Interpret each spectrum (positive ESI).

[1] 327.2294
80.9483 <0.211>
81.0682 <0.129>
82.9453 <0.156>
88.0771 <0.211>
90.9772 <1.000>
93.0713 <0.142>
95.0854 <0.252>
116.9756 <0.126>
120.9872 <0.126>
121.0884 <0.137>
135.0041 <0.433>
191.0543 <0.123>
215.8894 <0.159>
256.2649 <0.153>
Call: By mass alone: 95.0854 C7H11+, 93.0713 C7H9+, 88.0771 C4H10NO+. Retention 11.0 min.

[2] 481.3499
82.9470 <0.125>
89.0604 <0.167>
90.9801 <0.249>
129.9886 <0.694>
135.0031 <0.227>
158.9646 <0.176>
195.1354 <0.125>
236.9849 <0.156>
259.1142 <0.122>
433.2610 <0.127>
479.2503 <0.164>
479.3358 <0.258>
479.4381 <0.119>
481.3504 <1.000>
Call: By mass alone: 89.0604 C4H9O2+. Commonly read as 89.0604 (polyethylene glycol unit), though other structures fit. Retention 11.1 min.

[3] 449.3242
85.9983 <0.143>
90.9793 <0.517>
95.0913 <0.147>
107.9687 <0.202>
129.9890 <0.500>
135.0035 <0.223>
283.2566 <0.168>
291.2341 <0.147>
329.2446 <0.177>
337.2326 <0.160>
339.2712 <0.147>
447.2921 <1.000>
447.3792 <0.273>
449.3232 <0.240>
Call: Unassigned. Retention 11.5 min.

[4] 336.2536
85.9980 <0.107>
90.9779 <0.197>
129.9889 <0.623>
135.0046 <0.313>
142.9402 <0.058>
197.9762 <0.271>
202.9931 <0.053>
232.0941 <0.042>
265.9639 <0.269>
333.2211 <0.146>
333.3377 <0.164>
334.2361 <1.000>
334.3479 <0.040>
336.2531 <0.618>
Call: Ion formula probably C20H34NO3+. Some main peaks are unassigned, so the spectrum may be mixed. Retention 11.5 min.

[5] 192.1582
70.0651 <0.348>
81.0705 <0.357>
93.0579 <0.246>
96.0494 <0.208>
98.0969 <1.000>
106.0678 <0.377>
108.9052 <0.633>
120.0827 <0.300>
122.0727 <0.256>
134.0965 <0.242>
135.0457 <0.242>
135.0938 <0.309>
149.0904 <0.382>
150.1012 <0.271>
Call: No confident match or formula. Retention 11.6 min.

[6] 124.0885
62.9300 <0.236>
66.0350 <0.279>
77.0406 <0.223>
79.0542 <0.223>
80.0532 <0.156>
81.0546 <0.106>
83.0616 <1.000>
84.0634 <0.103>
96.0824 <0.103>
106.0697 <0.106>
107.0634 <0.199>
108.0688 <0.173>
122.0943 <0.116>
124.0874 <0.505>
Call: Precursor loses NH3 to 107.0634. By mass alone: 83.0616 C4H7N2+, 79.0542 C6H7+, 66.0350 C4H4N+. Retention 11.7 min.

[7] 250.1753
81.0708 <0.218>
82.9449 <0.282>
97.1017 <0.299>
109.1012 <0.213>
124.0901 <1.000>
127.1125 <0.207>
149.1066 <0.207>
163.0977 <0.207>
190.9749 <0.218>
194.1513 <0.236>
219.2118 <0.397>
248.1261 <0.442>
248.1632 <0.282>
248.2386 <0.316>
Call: Not annotated. Retention 11.7 min.

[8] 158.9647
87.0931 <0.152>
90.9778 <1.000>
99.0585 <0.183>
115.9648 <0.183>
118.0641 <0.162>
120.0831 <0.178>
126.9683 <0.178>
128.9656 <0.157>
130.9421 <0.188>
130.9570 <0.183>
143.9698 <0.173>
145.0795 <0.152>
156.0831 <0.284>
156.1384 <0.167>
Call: No confident match or formula. Retention 11.8 min.

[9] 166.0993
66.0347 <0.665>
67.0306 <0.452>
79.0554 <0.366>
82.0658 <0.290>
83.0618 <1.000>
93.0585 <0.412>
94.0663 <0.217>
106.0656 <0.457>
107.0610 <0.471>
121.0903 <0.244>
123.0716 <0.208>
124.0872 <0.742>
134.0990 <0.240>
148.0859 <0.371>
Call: By mass alone: 106.0656 C7H8N+, 94.0663 C6H8N+, 83.0618 C4H7N2+, 82.0658 C5H8N+, 79.0554 C6H7+, 66.0347 C4H4N+. Retention 11.8 min.

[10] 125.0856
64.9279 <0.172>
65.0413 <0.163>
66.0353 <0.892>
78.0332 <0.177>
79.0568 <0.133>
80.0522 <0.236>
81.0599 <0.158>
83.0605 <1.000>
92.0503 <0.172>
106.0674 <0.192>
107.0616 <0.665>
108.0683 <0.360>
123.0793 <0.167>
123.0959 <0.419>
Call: Not annotated. Retention 11.9 min.

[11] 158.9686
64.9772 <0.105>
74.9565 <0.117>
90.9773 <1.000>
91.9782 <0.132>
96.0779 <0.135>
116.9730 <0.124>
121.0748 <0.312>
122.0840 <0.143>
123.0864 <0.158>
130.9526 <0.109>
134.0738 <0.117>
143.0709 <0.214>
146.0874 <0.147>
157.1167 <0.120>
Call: Not annotated. Retention 11.9 min.

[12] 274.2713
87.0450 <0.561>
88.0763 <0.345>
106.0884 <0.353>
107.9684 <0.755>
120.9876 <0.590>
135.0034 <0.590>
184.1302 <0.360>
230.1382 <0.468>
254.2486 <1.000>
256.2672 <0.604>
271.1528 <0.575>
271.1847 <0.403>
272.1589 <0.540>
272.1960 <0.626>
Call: No confident match or formula. Retention 12.0 min.

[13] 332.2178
90.9775 <0.112>
91.0557 <0.150> = C7H7+
119.0860 <0.201> = C9H11+
129.9893 <0.751>
130.9902 <0.073>
158.9660 <0.055>
197.9764 <0.256>
240.2730 <0.059>
265.9646 <0.180>
329.1943 <0.074>
329.2271 <0.123>
330.2050 <0.106>
330.3392 <0.183>
332.2212 <1.000> = C15H30N3O5+ (precursor)
Call: Ion formula probably C15H30N3O5+. The call may need more than this one scan. Retention 12.0 min.

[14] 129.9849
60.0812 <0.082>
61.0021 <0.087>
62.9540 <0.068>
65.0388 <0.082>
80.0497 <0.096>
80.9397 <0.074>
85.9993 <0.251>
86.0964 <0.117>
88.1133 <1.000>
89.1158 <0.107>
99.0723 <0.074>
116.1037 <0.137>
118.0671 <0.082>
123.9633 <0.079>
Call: No confident match or formula. Retention 12.1 min.

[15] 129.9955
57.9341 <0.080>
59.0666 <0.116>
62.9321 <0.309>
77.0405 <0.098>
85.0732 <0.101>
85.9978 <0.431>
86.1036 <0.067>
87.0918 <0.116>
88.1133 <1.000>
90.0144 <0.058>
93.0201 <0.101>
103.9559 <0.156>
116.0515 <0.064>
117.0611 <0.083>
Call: No annotation. Retention 12.2 min.

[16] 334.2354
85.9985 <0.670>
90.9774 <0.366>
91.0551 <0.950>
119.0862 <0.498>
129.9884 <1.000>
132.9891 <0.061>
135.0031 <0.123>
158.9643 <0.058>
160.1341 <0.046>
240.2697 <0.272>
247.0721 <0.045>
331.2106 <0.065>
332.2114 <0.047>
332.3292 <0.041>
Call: By mass alone: 119.0862 C9H11+, 91.0551 C7H7+. Commonly read as 91.0551 (benzyl or tropylium), though other structures fit. Retention 12.3 min.

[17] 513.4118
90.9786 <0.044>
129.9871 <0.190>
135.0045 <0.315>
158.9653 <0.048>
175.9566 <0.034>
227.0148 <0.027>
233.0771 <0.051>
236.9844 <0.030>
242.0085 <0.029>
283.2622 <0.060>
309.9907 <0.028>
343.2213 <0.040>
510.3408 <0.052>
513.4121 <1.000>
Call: Unknown. Retention 12.4 min.

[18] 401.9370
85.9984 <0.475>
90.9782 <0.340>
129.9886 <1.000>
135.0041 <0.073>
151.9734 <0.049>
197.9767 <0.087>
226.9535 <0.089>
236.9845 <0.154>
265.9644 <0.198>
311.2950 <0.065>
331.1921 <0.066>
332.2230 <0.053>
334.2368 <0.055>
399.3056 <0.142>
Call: Likely inorganic or metal-containing ion. Retention 12.4 min.

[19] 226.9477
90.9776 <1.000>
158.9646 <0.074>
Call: Likely inorganic or metal-containing ion. Retention 12.5 min.

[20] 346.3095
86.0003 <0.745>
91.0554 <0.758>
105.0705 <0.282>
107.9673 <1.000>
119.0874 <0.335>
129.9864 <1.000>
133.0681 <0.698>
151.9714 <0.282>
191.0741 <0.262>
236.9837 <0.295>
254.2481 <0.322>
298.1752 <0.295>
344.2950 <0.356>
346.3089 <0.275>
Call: By mass alone: 105.0705 C8H9+, 91.0554 C7H7+. Commonly read as 91.0554 (benzyl or tropylium), though other structures fit. Retention 12.5 min.

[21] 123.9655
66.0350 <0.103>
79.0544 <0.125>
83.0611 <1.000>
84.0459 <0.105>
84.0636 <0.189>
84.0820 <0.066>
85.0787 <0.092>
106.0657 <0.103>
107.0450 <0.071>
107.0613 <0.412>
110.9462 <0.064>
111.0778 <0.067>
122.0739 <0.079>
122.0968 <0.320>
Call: Not annotated. Retention 12.5 min.

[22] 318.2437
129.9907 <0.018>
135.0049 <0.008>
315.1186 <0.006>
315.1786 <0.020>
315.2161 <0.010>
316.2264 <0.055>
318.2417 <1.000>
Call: Ion formula probably C20H32NO2+. Retention 12.6 min.

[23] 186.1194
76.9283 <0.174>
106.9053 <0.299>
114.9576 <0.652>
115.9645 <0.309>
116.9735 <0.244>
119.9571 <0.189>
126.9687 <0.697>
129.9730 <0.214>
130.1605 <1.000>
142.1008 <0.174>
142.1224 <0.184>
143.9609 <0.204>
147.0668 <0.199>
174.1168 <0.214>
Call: Unassigned. Retention 12.9 min.

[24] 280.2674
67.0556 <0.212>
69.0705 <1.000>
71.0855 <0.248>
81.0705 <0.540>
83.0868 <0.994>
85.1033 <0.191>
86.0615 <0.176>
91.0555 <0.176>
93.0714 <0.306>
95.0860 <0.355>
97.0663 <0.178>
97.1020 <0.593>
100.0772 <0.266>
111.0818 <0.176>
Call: By mass alone: 71.0855 C5H11+, 69.0705 C5H9+, 67.0556 C5H7+. Retention 12.9 min.

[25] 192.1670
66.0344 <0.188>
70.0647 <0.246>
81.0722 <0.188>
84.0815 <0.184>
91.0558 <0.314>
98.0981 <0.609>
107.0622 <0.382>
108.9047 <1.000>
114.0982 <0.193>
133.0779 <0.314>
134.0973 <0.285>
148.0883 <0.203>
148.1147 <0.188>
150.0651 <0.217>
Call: No annotation. Retention 12.9 min.

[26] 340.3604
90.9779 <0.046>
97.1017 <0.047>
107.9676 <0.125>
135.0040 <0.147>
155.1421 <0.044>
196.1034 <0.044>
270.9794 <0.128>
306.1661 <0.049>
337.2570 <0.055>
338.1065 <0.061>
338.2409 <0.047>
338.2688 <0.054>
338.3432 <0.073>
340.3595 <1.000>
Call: By mass alone: 97.1017 C7H13+. Retention 13.0 min.

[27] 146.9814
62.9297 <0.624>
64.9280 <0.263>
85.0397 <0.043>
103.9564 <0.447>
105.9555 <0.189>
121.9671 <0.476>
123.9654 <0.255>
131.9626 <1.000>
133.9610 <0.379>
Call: Likely inorganic or metal-containing ion. Retention 13.0 min.

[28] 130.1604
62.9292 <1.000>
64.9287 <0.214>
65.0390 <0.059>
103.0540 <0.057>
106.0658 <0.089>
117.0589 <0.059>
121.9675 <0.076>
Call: Unknown. Retention 13.0 min.

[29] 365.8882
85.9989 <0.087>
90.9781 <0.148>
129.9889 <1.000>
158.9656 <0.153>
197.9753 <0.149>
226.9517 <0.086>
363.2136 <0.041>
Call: Likely inorganic or metal-containing ion. Retention 13.1 min.

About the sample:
Sample origin: Fusarium domesticum
MS platform: impact
Treatment: monoculture (no partner)
Strain: 554A
Medium: cheese curd agar
Dataset: Fungi IKproject pooledbiologicalreplicates MS2
